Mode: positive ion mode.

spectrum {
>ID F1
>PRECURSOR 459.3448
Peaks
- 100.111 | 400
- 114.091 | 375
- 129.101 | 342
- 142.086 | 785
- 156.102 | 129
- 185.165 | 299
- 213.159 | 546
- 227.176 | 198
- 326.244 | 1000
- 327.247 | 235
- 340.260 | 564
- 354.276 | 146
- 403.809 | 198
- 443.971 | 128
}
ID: Low-mass fragments fit 100.111 C6H14N+. tR 6.8 min.

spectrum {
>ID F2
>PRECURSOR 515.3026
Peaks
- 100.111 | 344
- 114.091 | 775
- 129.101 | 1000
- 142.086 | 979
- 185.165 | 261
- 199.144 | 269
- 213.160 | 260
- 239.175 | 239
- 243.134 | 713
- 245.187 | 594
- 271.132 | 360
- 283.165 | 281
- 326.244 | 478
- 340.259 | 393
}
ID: Low-mass fragments fit 100.111 C6H14N+. tR 7.1 min.

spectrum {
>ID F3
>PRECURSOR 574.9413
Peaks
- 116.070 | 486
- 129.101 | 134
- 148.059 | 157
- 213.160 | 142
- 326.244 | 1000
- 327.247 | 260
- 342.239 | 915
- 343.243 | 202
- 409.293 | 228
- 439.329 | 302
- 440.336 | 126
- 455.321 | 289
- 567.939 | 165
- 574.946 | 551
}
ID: Low-mass fragments fit 116.070 C5H10NO2+. tR 6.8 min.

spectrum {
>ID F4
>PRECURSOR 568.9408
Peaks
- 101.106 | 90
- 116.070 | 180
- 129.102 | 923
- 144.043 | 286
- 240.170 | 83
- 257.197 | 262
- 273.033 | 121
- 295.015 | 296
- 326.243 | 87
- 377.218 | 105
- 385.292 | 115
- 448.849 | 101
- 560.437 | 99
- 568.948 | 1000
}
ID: Low-mass fragments fit 116.070 C5H10NO2+, 101.106 C5H13N2+. tR 6.9 min.

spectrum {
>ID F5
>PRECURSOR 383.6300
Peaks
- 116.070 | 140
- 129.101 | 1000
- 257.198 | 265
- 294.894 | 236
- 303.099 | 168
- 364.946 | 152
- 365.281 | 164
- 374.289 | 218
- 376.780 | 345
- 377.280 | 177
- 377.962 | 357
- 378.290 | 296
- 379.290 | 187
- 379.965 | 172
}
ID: Low-mass fragments fit 116.070 C5H10NO2+. tR 6.7 min.

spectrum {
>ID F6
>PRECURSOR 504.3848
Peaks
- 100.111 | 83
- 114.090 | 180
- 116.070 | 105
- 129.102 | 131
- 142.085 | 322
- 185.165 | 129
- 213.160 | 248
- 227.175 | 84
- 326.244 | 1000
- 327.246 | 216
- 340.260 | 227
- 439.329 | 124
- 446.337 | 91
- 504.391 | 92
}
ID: Low-mass fragments fit 116.070 C5H10NO2+, 100.111 C6H14N+. tR 6.8 min.

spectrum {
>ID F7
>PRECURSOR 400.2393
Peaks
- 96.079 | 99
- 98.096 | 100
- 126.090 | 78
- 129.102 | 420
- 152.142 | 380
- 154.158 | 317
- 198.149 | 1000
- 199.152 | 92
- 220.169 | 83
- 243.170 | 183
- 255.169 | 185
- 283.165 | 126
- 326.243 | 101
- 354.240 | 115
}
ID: Low-mass fragments fit 154.158 C10H20N+, 98.096 C6H12N+. tR 7.1 min.

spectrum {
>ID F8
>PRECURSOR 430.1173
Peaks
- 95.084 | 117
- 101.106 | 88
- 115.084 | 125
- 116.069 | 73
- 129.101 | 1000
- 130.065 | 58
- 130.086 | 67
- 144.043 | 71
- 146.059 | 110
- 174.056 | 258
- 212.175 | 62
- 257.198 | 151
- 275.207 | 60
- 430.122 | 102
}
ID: Low-mass fragments fit 116.069 C5H10NO2+, 115.084 C5H11N2O+, 101.106 C5H13N2+. tR 6.8 min.

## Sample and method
Sample origin: Photorhabdus or Xenorhabdus
Mass spectrometer: impact
Preparation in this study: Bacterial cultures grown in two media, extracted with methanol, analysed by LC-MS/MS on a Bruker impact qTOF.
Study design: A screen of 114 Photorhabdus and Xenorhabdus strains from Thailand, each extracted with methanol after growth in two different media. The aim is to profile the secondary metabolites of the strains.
Material: bacterial culture extract
Method: Bruker impact qTOF LC-MS/MS
Extract: methanol
Title: PhotoXeno Thai screen
